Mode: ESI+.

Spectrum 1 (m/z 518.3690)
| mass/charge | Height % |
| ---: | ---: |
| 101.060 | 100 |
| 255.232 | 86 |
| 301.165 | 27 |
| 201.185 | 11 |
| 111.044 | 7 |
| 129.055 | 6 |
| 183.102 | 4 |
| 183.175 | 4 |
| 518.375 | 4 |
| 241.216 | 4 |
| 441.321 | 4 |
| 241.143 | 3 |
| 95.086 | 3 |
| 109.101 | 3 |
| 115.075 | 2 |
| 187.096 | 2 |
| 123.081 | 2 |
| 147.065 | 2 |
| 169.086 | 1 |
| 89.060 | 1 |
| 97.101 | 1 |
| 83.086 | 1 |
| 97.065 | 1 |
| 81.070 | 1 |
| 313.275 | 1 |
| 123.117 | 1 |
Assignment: Ion C27H52NO8+, likely [M+NH4]+ of C27H48O8; structure open. Another ion of the same compound would help confirm this. Retention time: 11.4 min.
Peaks:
518.375 precursor
301.165 C15H25O6+
255.232 C16H31O2+
201.185 C12H25O2+
183.102 C10H15O3+
129.055 C6H9O3+
111.044 C6H7O2+
101.060 C5H9O2+

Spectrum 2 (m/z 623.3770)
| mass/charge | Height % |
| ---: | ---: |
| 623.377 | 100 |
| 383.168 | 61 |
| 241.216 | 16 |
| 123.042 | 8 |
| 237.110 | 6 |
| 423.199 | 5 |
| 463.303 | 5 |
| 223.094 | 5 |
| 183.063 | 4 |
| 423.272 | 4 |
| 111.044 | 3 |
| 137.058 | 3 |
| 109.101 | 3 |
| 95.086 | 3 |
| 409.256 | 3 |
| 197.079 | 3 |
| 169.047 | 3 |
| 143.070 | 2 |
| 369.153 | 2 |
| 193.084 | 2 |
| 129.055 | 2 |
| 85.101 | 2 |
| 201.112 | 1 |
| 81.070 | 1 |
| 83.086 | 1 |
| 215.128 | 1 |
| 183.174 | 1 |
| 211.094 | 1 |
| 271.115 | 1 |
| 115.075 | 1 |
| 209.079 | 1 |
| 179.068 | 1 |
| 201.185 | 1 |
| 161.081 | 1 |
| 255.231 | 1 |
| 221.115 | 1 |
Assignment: Ion formula probably C32H56NaO10+. Retention time: 11.4 min.
Peaks:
623.377 precursor
463.303 C25H44NaO6+
423.272 C22H40NaO6+
423.199 C20H32NaO8+
409.256 C21H38NaO6+
383.168 C17H28NaO8+
241.216 C15H29O2+
237.110 C11H18NaO4+
223.094 C10H16NaO4+
197.079 C8H14NaO4+
183.063 C7H12NaO4+
169.047 C6H10NaO4+
137.058 C6H10NaO2+
123.042 C5H8NaO2+
111.044 C6H7O2+
109.101 C8H13+
95.086 C7H11+

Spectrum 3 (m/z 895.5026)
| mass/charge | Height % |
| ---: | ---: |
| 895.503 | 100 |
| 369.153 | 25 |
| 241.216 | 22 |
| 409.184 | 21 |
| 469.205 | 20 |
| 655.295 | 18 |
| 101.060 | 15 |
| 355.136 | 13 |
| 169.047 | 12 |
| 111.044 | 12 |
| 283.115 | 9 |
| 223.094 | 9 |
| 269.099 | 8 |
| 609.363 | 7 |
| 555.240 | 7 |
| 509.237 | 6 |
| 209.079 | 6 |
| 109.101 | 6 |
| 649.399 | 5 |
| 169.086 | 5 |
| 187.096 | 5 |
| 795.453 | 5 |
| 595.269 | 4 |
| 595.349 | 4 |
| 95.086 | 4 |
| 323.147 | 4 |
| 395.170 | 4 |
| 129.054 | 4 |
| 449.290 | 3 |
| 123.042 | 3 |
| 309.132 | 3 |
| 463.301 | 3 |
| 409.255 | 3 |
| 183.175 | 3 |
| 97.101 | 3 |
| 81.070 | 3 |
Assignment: Ion formula probably C45H76NaO16+. Retention time: 11.5 min.
Peaks:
895.503 precursor
795.453 C42H67O14+
595.349 C32H51O10+
555.240 C25H40NaO12+
469.205 C21H34NaO10+
463.301 C34H39O+
449.290 C26H41O6+
409.184 C19H30NaO8+
395.170 C20H27O8+
369.153 C16H26NaO8+
355.136 C15H24NaO8+
323.147 C15H24NaO6+
283.115 C12H20NaO6+
269.099 C11H18NaO6+
241.216 C15H29O2+
223.094 C10H16NaO4+
209.079 C9H14NaO4+
187.096 C9H15O4+
183.175 C12H23O+
169.086 C9H13O3+
169.047 C6H10NaO4+
129.054 C6H9O3+
123.042 C5H8NaO2+
111.044 C6H7O2+
109.101 C8H13+
101.060 C5H9O2+
97.101 C7H13+
95.086 C7H11+
81.070 C6H9+

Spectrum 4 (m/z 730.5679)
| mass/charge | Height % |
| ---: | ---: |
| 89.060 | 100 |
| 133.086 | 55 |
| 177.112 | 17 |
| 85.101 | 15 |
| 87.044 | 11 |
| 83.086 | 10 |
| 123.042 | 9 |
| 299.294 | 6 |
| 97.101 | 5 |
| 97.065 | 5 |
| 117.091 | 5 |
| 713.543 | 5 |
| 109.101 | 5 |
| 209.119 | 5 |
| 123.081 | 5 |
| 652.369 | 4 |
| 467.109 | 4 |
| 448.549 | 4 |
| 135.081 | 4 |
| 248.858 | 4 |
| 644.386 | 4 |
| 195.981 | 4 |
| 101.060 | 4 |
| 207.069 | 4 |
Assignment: [M+NH4]+ of C37H76O12; a weak lead is CCCCCCCCCCCCCCCOCCOCCOCCOCCOCCOCCOCCOCCOCCOCCOCCO or something close to it. Class: Organooxygen compounds. Retention time: 11.5 min.
Peaks:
713.543 C37H77O12+
299.294 C19H39O2+
177.112 C8H17O4+
133.086 C6H13O3+
123.081 C8H11O+
117.091 C6H13O2+
109.101 C8H13+
97.101 C7H13+
97.065 C6H9O+
89.060 C4H9O2+
87.044 C4H7O2+
85.101 C6H13+
83.086 C6H11+
Chance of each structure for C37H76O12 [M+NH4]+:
CCCCCCCCCCCCCCCOCCOCCOCCOCCOCCOCCOCCOCCOCCOCCOCCO: 0.41
not listed: 0.59

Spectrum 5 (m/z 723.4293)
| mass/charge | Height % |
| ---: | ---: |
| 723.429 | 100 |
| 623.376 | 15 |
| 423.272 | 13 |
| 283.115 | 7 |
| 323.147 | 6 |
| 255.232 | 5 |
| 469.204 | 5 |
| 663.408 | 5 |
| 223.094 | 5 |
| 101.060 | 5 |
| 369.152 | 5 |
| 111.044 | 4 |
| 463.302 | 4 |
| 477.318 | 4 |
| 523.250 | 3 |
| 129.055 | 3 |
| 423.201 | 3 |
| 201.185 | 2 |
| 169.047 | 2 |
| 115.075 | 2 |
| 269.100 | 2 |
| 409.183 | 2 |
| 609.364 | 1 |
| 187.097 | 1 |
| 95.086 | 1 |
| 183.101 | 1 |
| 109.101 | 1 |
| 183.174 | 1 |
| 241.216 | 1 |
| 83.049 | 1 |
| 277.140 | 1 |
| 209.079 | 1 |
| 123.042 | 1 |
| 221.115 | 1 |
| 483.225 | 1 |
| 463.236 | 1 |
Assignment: Ion formula probably C37H64NaO12+. Another ion of the same compound would help confirm this. Retention time: 11.5 min.
Peaks:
723.429 precursor
663.408 C35H60NaO10+
623.376 C32H56NaO10+
609.364 C33H53O10+
523.250 C25H40NaO10+
477.318 C26H46NaO6+
469.204 C21H34NaO10+
423.272 C22H40NaO6+
423.201 C22H31O8+
409.183 C19H30NaO8+
369.152 C16H26NaO8+
323.147 C15H24NaO6+
283.115 C12H20NaO6+
277.140 C14H22NaO4+
269.100 C11H18NaO6+
255.232 C16H31O2+
241.216 C15H29O2+
223.094 C10H16NaO4+
221.115 C11H18NaO3+
209.079 C9H14NaO4+
201.185 C12H25O2+
187.097 C9H15O4+
183.174 C12H23O+
183.101 C10H15O3+
169.047 C6H10NaO4+
129.055 C6H9O3+
123.042 C5H8NaO2+
115.075 C6H11O2+
111.044 C6H7O2+
109.101 C8H13+
101.060 C5H9O2+
95.086 C7H11+
83.049 C5H7O+

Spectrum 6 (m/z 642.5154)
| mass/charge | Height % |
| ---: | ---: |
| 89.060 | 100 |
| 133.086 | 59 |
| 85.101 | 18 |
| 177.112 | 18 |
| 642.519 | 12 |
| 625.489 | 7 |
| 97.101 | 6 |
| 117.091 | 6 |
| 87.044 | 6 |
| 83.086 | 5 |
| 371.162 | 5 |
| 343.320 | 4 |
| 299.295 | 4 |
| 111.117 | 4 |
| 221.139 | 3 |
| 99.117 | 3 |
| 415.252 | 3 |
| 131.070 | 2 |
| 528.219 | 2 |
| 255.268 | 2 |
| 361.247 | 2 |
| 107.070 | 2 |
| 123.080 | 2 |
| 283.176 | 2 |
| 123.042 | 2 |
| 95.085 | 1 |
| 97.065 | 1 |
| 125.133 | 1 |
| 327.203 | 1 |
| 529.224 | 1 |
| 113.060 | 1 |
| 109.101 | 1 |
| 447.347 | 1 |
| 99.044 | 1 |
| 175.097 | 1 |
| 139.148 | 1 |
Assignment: [M+NH4]+ of C33H68O10; a weak lead is CCCCCCCCCCCCCCCOCCOCCOCCOCCOCCOCCOCCOCCOCCO or something close to it. Class: Organooxygen compounds. Retention time: 11.5 min.
Peaks:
642.519 precursor
625.489 C33H69O10+
343.320 C21H43O3+
299.295 C19H39O2+
177.112 C8H17O4+
133.086 C6H13O3+
117.091 C6H13O2+
97.101 C7H13+
89.060 C4H9O2+
87.044 C4H7O2+
85.101 C6H13+
83.086 C6H11+
Chance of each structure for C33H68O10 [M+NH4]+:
CCCCCCCCCCCCCCCOCCOCCOCCOCCOCCOCCOCCOCCOCCO: 0.51
not listed: 0.49

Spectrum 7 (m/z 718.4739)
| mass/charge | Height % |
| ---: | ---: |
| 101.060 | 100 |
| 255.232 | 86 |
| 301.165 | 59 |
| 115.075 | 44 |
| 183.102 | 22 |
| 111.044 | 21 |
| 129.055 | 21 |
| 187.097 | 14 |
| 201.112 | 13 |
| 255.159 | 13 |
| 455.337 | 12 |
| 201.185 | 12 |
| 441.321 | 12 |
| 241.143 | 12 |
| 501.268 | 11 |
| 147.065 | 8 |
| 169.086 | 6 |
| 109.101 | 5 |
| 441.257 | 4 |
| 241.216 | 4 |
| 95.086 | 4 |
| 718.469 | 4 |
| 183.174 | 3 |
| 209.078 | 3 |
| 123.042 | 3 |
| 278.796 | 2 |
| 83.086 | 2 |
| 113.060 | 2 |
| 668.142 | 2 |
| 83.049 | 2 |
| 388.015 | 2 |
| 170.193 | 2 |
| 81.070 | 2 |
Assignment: Ion C37H68NO12+, likely [M+NH4]+ of C37H64O12; structure open. Retention time: 11.6 min.
Peaks:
718.469 precursor
455.337 C26H47O6+
441.321 C25H45O6+
301.165 C15H25O6+
255.232 C16H31O2+
255.159 C14H23O4+
241.216 C15H29O2+
241.143 C13H21O4+
201.185 C12H25O2+
201.112 C10H17O4+
187.097 C9H15O4+
183.102 C10H15O3+
169.086 C9H13O3+
147.065 C6H11O4+
129.055 C6H9O3+
115.075 C6H11O2+
111.044 C6H7O2+
109.101 C8H13+
101.060 C5H9O2+

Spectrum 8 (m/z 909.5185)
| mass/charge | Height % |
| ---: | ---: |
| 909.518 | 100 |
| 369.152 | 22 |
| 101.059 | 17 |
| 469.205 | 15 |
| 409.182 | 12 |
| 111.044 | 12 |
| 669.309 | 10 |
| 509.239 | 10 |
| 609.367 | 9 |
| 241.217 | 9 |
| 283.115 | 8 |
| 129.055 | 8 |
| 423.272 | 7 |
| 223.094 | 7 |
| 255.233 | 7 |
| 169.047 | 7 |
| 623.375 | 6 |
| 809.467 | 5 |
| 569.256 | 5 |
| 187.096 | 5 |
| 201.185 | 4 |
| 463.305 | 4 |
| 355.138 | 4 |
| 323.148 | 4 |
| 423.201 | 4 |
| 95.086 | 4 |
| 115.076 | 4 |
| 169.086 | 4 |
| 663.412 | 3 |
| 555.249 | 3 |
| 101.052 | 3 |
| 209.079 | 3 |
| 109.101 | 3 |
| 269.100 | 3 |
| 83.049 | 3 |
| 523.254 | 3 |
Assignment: Fragments with one fitting formula: 169.086 C9H13O3+, 129.055 C6H9O3+, 115.076 C6H11O2+, 111.044 C6H7O2+, 109.101 C8H13+, 95.086 C7H11+, 83.049 C5H7O+. Formula: undetermined. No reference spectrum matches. Retention time: 11.6 min.

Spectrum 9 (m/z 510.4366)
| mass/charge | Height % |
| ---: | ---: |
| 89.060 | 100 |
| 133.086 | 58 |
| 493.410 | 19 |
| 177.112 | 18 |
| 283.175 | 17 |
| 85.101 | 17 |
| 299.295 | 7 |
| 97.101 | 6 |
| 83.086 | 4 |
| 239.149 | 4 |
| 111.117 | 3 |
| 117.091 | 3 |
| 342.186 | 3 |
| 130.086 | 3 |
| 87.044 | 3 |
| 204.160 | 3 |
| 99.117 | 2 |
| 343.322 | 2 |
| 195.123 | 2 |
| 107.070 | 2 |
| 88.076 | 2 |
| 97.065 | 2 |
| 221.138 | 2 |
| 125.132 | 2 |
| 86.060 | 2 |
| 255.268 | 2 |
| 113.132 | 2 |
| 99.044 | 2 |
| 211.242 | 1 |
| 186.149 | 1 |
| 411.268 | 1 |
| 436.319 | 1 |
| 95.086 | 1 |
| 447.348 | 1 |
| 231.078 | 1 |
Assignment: [M+NH4]+ of C27H56O7; a weak lead is CCCCCCCCCCCCCCCOCCOCCOCCOCCOCCOCCO or something close to it. Class: Organooxygen compounds. Retention time: 11.6 min.
Peaks:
493.410 C27H57O7+
283.175 C12H27O7+
97.101 C7H13+
85.101 C6H13+
Chance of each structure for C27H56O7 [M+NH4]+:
CCCCCCCCCCCCCCCOCCOCCOCCOCCOCCOCCO: 0.50
not listed: 0.50

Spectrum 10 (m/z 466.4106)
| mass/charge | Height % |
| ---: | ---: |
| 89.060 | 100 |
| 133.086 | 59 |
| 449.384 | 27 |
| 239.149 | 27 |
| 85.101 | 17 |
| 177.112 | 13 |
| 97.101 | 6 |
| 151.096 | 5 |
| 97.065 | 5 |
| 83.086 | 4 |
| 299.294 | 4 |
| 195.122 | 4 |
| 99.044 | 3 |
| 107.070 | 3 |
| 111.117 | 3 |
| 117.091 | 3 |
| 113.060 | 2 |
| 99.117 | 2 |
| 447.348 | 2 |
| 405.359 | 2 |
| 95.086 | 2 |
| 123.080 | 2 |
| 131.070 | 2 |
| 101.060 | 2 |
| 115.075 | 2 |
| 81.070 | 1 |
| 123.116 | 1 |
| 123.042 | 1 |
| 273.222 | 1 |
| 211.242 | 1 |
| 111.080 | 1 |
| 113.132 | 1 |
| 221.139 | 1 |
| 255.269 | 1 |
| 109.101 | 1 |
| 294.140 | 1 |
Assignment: [M+NH4]+ of C25H52O6; a weak lead is CCCCCCCCCCCCCCCOCCOCCOCCOCCOCCO or something close to it. Class: Organooxygen compounds. Retention time: 11.6 min.
Peaks:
449.384 C25H53O6+
239.149 C10H23O6+
151.096 C6H15O4+
97.101 C7H13+
97.065 C6H9O+
85.101 C6H13+
Chance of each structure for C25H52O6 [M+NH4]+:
CCCCCCCCCCCCCCCOCCOCCOCCOCCOCCO: 0.53
not listed: 0.47

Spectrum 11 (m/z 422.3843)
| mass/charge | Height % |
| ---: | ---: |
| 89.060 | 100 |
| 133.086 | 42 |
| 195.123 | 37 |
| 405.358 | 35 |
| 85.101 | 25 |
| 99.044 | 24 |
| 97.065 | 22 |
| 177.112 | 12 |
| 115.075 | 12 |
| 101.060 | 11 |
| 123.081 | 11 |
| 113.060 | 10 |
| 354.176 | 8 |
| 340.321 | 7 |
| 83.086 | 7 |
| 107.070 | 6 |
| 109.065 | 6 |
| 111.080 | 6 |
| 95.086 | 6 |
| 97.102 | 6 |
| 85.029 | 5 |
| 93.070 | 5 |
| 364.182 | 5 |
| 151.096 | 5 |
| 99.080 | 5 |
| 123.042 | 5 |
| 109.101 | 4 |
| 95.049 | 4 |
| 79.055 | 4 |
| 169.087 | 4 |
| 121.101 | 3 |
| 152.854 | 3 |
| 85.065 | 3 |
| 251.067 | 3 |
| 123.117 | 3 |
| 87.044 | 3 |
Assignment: [M+NH4]+ of C23H48O5; a weak lead is 2-[2-[2-(2-pentadecoxyethoxy)ethoxy]ethoxy]ethanol, CCCCCCCCCCCCCCCOCCOCCOCCOCCO or something close to it. Class: Organooxygen compounds. Retention time: 11.6 min.
Peaks:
405.358 C23H49O5+
340.321 C21H42NO2+
195.123 C8H19O5+
151.096 C6H15O4+
123.081 C8H11O+
115.075 C6H11O2+
113.060 C6H9O2+
111.080 C7H11O+
109.101 C8H13+
109.065 C7H9O+
107.070 C4H11O3+
101.060 C5H9O2+
99.080 C6H11O+
99.044 C5H7O2+
97.102 C7H13+
97.065 C6H9O+
95.086 C7H11+
93.070 C7H9+
85.101 C6H13+
85.029 C4H5O2+
83.086 C6H11+
Chance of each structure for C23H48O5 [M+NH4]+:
2-[2-[2-(2-pentadecoxyethoxy)ethoxy]ethoxy]ethanol, CCCCCCCCCCCCCCCOCCOCCOCCOCCO: 0.51
not listed: 0.49

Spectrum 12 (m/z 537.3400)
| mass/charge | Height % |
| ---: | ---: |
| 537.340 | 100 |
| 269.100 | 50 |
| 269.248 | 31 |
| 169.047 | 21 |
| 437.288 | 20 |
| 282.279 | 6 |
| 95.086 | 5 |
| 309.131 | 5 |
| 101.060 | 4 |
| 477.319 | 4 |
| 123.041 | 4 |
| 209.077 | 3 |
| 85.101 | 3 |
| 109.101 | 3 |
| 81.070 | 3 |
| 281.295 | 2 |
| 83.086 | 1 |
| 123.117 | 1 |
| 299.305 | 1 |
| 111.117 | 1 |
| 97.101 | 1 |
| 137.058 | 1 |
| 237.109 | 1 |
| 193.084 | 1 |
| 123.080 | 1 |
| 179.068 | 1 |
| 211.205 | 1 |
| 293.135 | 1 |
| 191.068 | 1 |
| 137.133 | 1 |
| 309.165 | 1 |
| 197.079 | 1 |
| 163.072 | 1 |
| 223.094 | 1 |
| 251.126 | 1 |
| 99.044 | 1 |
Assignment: Ion formula probably C28H50NaO8+. Retention time: 11.6 min.
Peaks:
537.340 precursor
477.319 C26H46NaO6+
437.288 C23H42NaO6+
309.131 C14H22NaO6+
269.248 C17H33O2+
269.100 C11H18NaO6+
169.047 C6H10NaO4+
123.041 C5H8NaO2+
109.101 C8H13+
101.060 C5H9O2+
95.086 C7H11+
85.101 C6H13+
81.070 C6H9+

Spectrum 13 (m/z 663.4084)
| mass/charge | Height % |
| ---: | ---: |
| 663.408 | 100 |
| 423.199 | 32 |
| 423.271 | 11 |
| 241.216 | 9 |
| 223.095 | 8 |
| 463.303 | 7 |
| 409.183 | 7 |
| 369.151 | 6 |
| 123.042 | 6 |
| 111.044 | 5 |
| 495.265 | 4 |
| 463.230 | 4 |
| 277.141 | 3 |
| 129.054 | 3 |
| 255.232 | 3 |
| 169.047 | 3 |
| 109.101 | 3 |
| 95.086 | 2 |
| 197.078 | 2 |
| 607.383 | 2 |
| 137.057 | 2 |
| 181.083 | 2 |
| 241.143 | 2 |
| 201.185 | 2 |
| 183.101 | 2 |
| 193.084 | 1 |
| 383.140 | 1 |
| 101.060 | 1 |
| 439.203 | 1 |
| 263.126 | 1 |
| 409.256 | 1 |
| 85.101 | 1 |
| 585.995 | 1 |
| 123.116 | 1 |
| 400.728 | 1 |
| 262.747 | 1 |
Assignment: Fragments with one fitting formula: 129.054 C6H9O3+, 111.044 C6H7O2+, 109.101 C8H13+, 95.086 C7H11+. Formula: undetermined. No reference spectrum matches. Retention time: 11.7 min.

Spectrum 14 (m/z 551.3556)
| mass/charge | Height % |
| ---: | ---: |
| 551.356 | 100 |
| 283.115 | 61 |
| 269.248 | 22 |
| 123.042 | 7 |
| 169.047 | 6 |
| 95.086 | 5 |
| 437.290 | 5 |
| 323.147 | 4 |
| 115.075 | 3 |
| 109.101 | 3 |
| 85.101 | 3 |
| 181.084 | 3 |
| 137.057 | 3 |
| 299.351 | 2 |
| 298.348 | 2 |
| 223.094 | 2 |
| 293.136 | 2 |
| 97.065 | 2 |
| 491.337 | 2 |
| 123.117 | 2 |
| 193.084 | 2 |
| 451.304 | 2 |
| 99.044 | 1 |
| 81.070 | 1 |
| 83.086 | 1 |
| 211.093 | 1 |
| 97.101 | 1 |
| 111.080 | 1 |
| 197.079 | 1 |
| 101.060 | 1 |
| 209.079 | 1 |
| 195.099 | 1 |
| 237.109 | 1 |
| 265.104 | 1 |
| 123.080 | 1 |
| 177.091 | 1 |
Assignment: Fragments with one fitting formula: 115.075 C6H11O2+, 95.086 C7H11+. Formula: undetermined. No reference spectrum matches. Retention time: 11.7 min.

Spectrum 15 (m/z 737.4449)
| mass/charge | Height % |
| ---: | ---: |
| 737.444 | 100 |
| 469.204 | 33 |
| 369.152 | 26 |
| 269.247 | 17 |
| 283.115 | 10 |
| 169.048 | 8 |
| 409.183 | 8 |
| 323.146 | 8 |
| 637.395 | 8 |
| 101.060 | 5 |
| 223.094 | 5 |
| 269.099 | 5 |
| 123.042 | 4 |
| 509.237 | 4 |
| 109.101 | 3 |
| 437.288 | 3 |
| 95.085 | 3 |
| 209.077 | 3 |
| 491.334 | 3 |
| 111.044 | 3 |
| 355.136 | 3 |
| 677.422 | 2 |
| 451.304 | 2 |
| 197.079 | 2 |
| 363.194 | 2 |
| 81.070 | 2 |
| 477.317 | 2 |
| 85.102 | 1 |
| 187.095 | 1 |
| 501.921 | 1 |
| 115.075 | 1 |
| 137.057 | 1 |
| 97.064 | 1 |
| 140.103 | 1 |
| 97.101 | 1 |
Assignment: Fragments with one fitting formula: 111.044 C6H7O2+, 109.101 C8H13+, 101.060 C5H9O2+, 95.085 C7H11+, 81.070 C6H9+. Candidate ion formulas, none certain: C38H66NaO12+ (92% of fragment height). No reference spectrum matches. Retention time: 11.8 min.

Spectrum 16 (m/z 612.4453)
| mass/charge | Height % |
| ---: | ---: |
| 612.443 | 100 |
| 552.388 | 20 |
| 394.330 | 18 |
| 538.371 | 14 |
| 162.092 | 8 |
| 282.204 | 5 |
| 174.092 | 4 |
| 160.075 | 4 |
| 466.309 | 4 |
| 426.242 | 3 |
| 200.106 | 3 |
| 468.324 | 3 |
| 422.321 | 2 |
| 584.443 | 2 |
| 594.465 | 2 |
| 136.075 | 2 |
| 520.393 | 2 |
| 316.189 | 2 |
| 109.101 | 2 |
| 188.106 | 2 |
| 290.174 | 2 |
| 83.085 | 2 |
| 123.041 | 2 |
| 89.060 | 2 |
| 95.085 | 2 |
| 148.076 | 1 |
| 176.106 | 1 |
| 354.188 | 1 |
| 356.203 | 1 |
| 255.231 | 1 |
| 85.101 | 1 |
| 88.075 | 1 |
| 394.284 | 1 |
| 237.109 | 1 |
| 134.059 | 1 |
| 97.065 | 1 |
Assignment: Fragments with one fitting formula: 109.101 C8H13+, 97.065 C6H9O+, 95.085 C7H11+, 89.060 C4H9O2+, 85.101 C6H13+, 83.085 C6H11+. Formula: undetermined. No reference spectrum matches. Retention time: 11.9 min.

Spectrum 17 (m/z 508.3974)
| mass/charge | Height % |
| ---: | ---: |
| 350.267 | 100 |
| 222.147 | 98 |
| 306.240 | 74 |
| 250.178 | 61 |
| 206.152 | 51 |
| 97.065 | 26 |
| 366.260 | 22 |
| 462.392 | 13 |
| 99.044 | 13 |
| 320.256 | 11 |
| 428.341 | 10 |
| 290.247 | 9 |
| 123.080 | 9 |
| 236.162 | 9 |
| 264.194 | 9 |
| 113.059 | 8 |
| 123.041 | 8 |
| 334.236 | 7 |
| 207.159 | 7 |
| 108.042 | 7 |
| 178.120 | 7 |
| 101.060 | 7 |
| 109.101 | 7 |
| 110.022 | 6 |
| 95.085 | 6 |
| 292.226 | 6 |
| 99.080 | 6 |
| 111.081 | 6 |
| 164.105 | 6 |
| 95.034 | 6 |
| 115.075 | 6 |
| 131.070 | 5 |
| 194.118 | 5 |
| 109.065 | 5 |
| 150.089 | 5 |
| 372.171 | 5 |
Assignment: Ion formula probably C28H55NNaO5+. Retention time: 12.2 min.
Peaks:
462.392 C27H53NNaO3+
350.267 C19H37NNaO3+
334.236 C18H33NNaO3+
320.256 C18H35NNaO2+
306.240 C17H33NNaO2+
292.226 C16H31NNaO2+
264.194 C14H27NNaO2+
250.178 C13H25NNaO2+
236.162 C12H23NNaO2+
222.147 C11H21NNaO2+
207.159 C10H23O4+
206.152 C11H21NNaO+
194.118 C11H16NO2+
178.120 C9H17NNaO+
164.105 C8H15NNaO+
150.089 C7H13NNaO+
131.070 C6H11O3+
123.080 C8H11O+
123.041 C5H8NaO2+
115.075 C6H11O2+
113.059 C6H9O2+
111.081 C7H11O+
110.022 C3H5NNaO2+
109.101 C8H13+
109.065 C7H9O+
108.042 C4H7NNaO+
101.060 C5H9O2+
99.080 C6H11O+
99.044 C5H7O2+
97.065 C6H9O+
95.085 C7H11+
95.034 C2H7O4+

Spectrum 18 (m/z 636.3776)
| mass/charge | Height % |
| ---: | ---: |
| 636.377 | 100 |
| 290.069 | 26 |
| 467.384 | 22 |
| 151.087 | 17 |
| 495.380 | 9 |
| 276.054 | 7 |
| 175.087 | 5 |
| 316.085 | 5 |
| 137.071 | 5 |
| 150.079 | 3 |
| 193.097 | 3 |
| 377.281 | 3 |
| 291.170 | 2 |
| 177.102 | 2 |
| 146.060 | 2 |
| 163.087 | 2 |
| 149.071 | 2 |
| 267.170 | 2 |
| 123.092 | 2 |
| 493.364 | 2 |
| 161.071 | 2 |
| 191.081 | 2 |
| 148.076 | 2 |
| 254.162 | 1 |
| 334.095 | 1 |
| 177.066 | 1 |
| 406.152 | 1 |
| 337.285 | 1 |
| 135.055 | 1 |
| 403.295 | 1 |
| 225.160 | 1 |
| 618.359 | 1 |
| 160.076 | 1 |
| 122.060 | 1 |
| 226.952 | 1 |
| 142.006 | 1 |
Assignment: Fragments with one fitting formula: 151.087 C8H11N2O+, 137.071 C7H9N2O+, 123.092 C7H11N2+. Formula: undetermined. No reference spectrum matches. Retention time: 12.9 min.

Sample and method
Source given for the study: environmental samples
Mass spectrometer: Q Exactive
Study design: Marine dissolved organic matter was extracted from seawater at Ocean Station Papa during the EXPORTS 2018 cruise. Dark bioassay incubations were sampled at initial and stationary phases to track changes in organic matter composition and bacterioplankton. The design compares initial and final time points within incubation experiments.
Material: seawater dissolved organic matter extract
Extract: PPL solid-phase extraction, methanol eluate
Setting: dark incubation experiment
Dataset: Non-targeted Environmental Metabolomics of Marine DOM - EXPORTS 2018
